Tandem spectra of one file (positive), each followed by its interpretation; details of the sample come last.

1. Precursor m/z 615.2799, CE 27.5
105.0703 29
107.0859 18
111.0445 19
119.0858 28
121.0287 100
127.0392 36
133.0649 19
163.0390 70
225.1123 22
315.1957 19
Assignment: Fragment formulas: 225.1123 C12H17O4+, 163.0390 C9H7O3+, 127.0392 C6H7O3+, 121.0287 C7H5O2+, 119.0858 C9H11+, 105.0703 C8H9+. Tentative composition C33H43O11+.

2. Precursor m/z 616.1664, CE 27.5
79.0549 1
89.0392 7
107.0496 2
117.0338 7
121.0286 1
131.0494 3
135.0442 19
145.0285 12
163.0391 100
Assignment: Assigned ions: 163.0391 C9H7O3+, 145.0285 C9H5O2+, 135.0442 C8H7O2+, 117.0338 C8H5O+. Tentative composition C29H30NO14+.

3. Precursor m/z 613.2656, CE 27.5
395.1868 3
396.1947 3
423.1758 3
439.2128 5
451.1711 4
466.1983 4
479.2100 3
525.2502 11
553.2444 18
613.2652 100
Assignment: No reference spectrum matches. Tentative formulas, best first: C34H37N4O7+, score 0.08. Losses from the precursor: C2H4O2 to 553.2444.

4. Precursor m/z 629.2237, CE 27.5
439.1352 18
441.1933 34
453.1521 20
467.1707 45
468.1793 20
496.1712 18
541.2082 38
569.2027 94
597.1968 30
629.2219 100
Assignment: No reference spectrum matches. No confident formula. Losses from the precursor: C2H4O2 to 569.2027, C6H10O5 to 467.1707.

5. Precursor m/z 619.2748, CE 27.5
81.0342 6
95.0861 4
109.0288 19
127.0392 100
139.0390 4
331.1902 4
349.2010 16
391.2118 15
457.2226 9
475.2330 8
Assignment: Assigned ions: 127.0392 C6H7O3+, 109.0288 C6H5O2+. Tentative composition C32H43O12+.

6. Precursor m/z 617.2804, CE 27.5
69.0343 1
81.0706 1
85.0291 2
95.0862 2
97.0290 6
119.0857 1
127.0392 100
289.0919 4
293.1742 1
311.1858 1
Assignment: Fragment formulas: 289.0919 C12H17O8+, 127.0392 C6H7O3+, 97.0290 C5H5O2+. Tentative composition C29H45O14+.

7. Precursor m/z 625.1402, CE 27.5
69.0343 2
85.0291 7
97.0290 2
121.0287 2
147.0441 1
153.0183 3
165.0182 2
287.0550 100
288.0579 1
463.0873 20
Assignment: Fragments: 463.0873 C21H19O12+, 287.0550 C15H11O6+, 85.0291 C4H5O2+. [M+H]+ of C27H28O17; a weak lead is Luteolin 7-glucuronide-3'-glucoside, O=C(O)C1OC(Oc2cc(O)c3c(=O)cc(-c4ccc(O)c(OC5OC(CO)C(O)C(O)C5O)c4)oc3c2)C(O)C(O)C1O or something close to it.
Ranked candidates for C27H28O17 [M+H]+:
- Luteolin 7-glucuronide-3'-glucoside, O=C(O)C1OC(Oc2cc(O)c3c(=O)cc(-c4ccc(O)c(OC5OC(CO)C(O)C(O)C5O)c4)oc3c2)C(O)C(O)C1O (0.09)
- Luteolin 4'-glucoside 7-galacturonide, O=C(O)C1OC(Oc2cc(O)c3c(=O)cc(-c4ccc(OC5OC(CO)C(O)C(O)C5O)c(O)c4)oc3c2)C(O)C(O)C1O (0.07)
- something else (0.84)

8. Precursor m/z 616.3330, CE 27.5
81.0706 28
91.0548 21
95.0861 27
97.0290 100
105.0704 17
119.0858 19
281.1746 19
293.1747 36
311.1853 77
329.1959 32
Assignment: Peaks explained: 329.1959 C17H29O6+, 311.1853 C17H27O5+, 293.1747 C17H25O4+, 97.0290 C5H5O2+, 95.0861 C7H11+, 81.0706 C6H9+. Tentative composition C30H50NO12+.

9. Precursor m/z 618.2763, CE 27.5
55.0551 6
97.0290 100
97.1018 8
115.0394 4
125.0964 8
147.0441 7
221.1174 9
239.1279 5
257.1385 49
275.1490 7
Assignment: Fragment formulas: 257.1385 C13H21O5+, 221.1174 C13H17O3+, 125.0964 C8H13O+, 97.0290 C5H5O2+. Tentative composition C28H44NO14+.

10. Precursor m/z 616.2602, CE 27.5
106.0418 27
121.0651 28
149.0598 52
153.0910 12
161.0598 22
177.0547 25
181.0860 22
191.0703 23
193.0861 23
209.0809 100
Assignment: Fragment formulas: 209.0809 C11H13O4+, 177.0547 C10H9O3+, 149.0598 C9H9O2+, 121.0651 C8H9O+. [M+NH4]+ of C28H38O14; a weak lead is COc1cc(C=CCO)cc(OC)c1OC(CO)C(O)c1cc(OC)c(OC2OC(CO)C(O)C(O)C2O)c(OC)c1 or something close to it.

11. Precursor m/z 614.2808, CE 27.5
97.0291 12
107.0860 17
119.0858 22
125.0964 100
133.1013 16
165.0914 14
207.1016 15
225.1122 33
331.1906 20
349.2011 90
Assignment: Tentative composition C29H44NO13+.

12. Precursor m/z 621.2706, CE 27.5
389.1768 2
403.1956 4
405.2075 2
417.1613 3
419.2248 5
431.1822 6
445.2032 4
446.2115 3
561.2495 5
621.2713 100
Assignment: Main product ions: 561.2495 C34H33N4O4+, 419.2248 C28H27N4+. Tentative composition C36H37N4O6+.

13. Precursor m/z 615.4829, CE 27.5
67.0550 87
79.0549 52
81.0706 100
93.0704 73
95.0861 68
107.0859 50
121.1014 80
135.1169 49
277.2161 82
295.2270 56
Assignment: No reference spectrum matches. No confident formula. Small ions: 121.1014 C9H13+, 93.0704 C7H9+, 81.0706 C6H9+.

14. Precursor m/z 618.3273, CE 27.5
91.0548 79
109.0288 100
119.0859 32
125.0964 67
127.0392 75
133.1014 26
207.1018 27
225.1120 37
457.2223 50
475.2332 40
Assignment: Assigned ions: 127.0392 C6H7O3+, 109.0288 C6H5O2+, 91.0548 C7H7+. Tentative composition C33H48NO10+.

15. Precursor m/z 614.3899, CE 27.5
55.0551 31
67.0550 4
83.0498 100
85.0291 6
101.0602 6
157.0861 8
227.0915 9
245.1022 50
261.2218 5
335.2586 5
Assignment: Fragment formulas: 245.1022 C11H17O6+, 83.0498 C5H7O+. Tentative composition C32H56NO10+. Class: Prenol lipids.
Ranked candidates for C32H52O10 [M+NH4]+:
- CC=C(C)C(=O)OC1C(OC2OC(CO)C(O)C(O)C2O)CC2(C)C(CCC(C)CCC(=O)O)C(C)=CCC2C1(C)C (0.14)
- something else (0.86)

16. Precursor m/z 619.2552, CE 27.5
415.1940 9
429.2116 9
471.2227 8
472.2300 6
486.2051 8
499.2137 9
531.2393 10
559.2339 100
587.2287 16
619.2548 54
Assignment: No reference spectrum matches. No confident formula. Losses from the precursor: CH4O to 587.2287, C2H4O2 to 559.2339.

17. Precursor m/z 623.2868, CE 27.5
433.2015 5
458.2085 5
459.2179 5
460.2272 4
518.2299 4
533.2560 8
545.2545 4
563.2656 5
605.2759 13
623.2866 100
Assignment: Fragment formulas: 605.2759 C36H37N4O5+, 563.2656 C34H35N4O4+, 533.2560 C33H33N4O3+, 433.2015 C27H29O5+. Tentative composition C36H39N4O6+.

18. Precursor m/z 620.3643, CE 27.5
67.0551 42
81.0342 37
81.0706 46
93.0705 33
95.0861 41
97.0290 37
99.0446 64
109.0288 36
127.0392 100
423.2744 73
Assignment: Assigned ions: 423.2744 C24H39O6+, 127.0392 C6H7O3+, 99.0446 C5H7O2+, 95.0861 C7H11+, 81.0706 C6H9+, 67.0551 C5H7+. [M+NH4]+ of C30H50O12; a weak lead is CCC=CCC=CCC=CCCCCCCCC(=O)OCC1OC(CO)(OC2OC(CO)C(O)C(O)C2O)C(O)C1O or something close to it.
Ranked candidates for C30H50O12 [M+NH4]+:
- CCC=CCC=CCC=CCCCCCCCC(=O)OCC1OC(CO)(OC2OC(CO)C(O)C(O)C2O)C(O)C1O (0.08)
- CCC=CCC=CCC=CCCCCCCCC(=O)OCC1OC(OC2(CO)OC(CO)C(O)C2O)C(O)C(O)C1O (0.07)
- CCC=CCC=CCC=CCCCCCCCC(=O)OCC1(OC2OC(CO)C(O)C(O)C2O)OC(CO)C(O)C1O (0.07)
- something else (0.78)

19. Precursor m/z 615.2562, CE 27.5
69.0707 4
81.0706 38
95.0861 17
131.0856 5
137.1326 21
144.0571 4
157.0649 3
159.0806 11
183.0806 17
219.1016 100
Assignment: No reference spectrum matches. Tentative formulas, best first: C34H40NaO9+, score 0.28. Small ions: 137.1326 C10H17+, 95.0861 C7H11+, 81.0706 C6H9+.

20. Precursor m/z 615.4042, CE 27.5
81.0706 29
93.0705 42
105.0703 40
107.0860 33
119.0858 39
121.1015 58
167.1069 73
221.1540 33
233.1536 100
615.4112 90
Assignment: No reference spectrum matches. Tentative formulas, best first: C40H55O5+, score 0.87; C32H59N2O7S+, score 0.11. The first would be C40H54O5 as [M+H]+. If C40H55O5+: peaks explained: 233.1536 C15H21O2+, 167.1069 C10H15O2+.

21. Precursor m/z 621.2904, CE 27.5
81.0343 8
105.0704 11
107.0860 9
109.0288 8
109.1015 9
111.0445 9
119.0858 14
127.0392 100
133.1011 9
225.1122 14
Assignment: Assigned ions: 127.0392 C6H7O3+, 119.0858 C9H11+. Tentative composition C32H45O12+.

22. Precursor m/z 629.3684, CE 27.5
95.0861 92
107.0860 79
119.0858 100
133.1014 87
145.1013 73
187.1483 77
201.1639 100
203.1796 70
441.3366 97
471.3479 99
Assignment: Fragment formulas: 471.3479 C30H47O4+, 441.3366 C29H45O3+, 201.1639 C15H21+, 133.1014 C10H13+, 119.0858 C9H11+, 95.0861 C7H11+. [M+H-2H2O]+ of C36H56O11; a weak lead is CC1(C)CCC2(C(=O)O)CCC3(C)C(=CCC4C5(C)CC(O)C(OC6OC(C(=O)O)C(O)C(O)C6O)C(C)(CO)C5CCC43C)C2C1 or something close to it.

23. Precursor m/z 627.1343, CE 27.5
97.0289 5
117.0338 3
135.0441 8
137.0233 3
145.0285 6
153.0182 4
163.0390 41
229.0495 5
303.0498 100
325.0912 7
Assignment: [M+H]+ of C30H26O15; a weak lead is O=C(C=Cc1ccc(O)c(O)c1)OCC1OC(Oc2ccc(-c3oc4cc(O)cc(O)c4c(=O)c3O)cc2O)C(O)C(O)C1O or something close to it.

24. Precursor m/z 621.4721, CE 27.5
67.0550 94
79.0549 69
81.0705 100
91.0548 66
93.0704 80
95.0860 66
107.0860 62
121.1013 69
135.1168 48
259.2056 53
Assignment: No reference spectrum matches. Tentative formulas, best first: C37H65O7+, score 0.79. The first would be C37H64O7 as [M+H]+. If C37H65O7+: peaks explained: 93.0704 C7H9+, 81.0705 C6H9+, 67.0550 C5H7+.

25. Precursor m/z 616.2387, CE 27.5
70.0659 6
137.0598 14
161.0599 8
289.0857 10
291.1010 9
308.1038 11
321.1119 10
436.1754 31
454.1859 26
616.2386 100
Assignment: Assigned ions: 454.1859 C25H28NO7+, 436.1754 C25H26NO6+, 137.0598 C8H9O2+. Tentative composition C31H38NO12+.

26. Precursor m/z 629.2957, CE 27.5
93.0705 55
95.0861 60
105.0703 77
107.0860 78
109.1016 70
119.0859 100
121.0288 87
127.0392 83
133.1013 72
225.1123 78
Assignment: Main product ions: 127.0392 C6H7O3+, 121.0288 C7H5O2+, 119.0859 C9H11+, 107.0860 C8H11+. Tentative composition C34H45O11+.

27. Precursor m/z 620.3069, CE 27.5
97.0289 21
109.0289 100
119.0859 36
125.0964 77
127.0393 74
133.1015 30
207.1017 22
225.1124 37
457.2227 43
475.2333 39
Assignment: Fragment formulas: 457.2227 C26H33O7+, 127.0393 C6H7O3+, 125.0964 C8H13O+, 109.0289 C6H5O2+. Tentative composition C32H46NO11+.

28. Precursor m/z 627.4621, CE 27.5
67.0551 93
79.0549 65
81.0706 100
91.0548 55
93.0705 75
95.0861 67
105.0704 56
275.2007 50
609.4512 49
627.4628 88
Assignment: Assigned ions: 95.0861 C7H11+, 93.0705 C7H9+, 81.0706 C6H9+, 67.0551 C5H7+. Tentative composition C39H63O6+.

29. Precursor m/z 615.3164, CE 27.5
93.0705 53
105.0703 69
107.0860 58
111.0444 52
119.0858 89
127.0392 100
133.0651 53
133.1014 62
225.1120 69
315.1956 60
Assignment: Fragment formulas: 127.0392 C6H7O3+, 119.0858 C9H11+. Tentative composition C34H47O10+.

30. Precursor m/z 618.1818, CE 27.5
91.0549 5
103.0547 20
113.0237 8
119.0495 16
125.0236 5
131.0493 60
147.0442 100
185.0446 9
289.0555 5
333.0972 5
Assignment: Fragment formulas: 185.0446 C8H9O5+, 147.0442 C9H7O2+, 131.0493 C9H7O+, 119.0495 C8H7O+, 113.0237 C5H5O3+, 103.0547 C8H7+. Tentative composition C29H32NO14+.

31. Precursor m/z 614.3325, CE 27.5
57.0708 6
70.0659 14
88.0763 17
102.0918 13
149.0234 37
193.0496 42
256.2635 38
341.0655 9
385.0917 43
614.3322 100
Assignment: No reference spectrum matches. Tentative formulas, best first: C34H48NO9+, score 0.88. If C34H48NO9+: fragments: 385.0917 C20H17O8+, 256.2635 C16H34NO+, 193.0496 C10H9O4+, 149.0234 C8H5O3+.

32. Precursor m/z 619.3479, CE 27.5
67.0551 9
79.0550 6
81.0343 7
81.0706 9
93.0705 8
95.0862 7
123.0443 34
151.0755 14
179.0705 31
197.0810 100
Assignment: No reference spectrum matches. Tentative formulas, best first: C34H51O10+, score 0.69. The first would be C34H50O10 as [M+H]+. If C34H51O10+: fragment formulas: 197.0810 C10H13O4+, 179.0705 C10H11O3+, 151.0755 C9H11O2+, 123.0443 C7H7O2+, 81.0706 C6H9+, 67.0551 C5H7+.

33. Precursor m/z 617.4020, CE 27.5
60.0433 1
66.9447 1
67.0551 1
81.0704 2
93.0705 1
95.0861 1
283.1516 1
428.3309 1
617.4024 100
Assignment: Peaks explained: 283.1516 C13H24NaO5+, 93.0705 C7H9+, 81.0704 C6H9+, 67.0551 C5H7+. Tentative composition C34H58NaO8+.

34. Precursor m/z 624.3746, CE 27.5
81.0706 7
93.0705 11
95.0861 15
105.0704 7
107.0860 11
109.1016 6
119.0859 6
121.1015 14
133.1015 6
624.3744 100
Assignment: Fragment formulas: 121.1015 C9H13+, 95.0861 C7H11+, 93.0705 C7H9+. Tentative composition C33H54NO10+.

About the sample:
Organism listed for the study: Solidago canadensis
Instrument: Q Exactive
Title: Reference metabolome of Solidago canadensis, several tissues, redundant spectra removed
